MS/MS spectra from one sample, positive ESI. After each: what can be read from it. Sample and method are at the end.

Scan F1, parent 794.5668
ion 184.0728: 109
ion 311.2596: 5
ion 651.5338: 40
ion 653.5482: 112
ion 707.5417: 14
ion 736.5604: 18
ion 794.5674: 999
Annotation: Losses from the precursor: C2H8NO4P to 653.5482. Ion formula C45H81NO8P+; adduct and structure open. Likely class: Glycerophospholipids. Observed at 6.2 min.

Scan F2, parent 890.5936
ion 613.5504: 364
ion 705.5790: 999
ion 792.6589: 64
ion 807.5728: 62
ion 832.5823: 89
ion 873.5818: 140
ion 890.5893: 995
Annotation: Ion formula probably C50H85NO10P+. This scan alone may not settle the call. Observed at 6.2 min.

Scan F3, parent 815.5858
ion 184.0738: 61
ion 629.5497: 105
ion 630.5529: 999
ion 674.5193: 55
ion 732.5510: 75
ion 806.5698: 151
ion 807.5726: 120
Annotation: Ion formula probably C44H84N2O9P+. Another ion of the same compound would help confirm this. Observed at 6.3 min.

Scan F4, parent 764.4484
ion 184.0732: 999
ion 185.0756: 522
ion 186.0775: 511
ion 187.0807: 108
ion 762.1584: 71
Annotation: A weak lead: PS 35:7, C41H66NO10P, [M+H]+. Observed at 6.8 min.

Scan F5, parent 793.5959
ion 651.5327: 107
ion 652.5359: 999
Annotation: Ion formula probably C42H84N2O9P+. The selected precursor is its M+2 isotope peak. Observed at 7.0 min.

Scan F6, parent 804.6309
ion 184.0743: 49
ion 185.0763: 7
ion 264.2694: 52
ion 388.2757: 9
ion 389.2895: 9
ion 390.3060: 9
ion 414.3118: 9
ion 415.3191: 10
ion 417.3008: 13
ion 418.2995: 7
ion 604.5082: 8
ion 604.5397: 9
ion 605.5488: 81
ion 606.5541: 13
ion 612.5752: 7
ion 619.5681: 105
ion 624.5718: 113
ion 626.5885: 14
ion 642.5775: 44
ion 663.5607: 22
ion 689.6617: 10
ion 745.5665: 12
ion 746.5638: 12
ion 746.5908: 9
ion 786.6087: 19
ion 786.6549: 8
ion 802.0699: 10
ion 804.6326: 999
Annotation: Losses from the precursor: C6H10O5 to 642.5775, C6H12O6 to 624.5718. Observed at 7.0 min.

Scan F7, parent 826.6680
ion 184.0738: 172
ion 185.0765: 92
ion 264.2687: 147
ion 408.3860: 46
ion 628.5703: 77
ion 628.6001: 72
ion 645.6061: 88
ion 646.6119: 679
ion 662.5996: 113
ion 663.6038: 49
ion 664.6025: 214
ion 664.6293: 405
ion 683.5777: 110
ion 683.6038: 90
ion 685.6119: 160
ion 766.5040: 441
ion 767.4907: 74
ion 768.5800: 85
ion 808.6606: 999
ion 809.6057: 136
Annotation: Losses from the precursor: H2O to 808.6606. Ion formula probably C48H92NO9+. This scan alone may not settle the call. Observed at 7.2 min.

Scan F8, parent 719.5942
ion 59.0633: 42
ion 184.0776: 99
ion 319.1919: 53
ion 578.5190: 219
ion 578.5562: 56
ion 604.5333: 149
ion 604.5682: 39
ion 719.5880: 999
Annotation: Ion formula probably C43H79N2O6+. Another ion of the same compound would help confirm this. Observed at 8.2 min.

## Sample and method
Species: Mus musculus
Material: sciatic nerve
Treatment: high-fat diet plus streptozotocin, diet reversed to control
Strain: C57BL/6
Time: 24 weeks of age
Dataset: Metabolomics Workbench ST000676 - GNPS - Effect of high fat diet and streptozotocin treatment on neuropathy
